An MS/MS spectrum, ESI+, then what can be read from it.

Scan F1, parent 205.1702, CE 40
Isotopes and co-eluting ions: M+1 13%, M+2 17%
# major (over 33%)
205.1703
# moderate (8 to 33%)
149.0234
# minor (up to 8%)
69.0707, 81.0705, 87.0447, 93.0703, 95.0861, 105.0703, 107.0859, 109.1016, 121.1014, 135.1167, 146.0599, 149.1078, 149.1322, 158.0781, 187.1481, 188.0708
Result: Tentative composition C13H21N2+. Another ion of the same compound would help confirm this. (p = 0.60). Eluted at 171 s.
Peaks:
  69.0707 = C5H9+
  81.0705 = C6H9+
  93.0703 = C7H9+
  95.0861 = C7H11+
  105.0703 = C8H9+
  107.0859 = C8H11+
  109.1016 = C8H13+
  121.1014 = C9H13+
  135.1167 = C10H15+
  149.1078 = C9H13N2+
  149.1322 = C11H17+
  205.1703 = precursor

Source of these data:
Organism or sample type: Mus musculus
Instrument: ABI Sciex 5600 TripleTOF
Preparation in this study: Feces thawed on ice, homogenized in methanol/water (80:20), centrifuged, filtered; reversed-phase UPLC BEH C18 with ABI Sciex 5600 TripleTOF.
Treatment: ovariectomy plus saline injection
Material: Feces
Sample metadata: chromatography: Reversed phase; ACQUITY UPLC BEH C18 (100 x 2.1mm,1.7um); sample source: feces
Title: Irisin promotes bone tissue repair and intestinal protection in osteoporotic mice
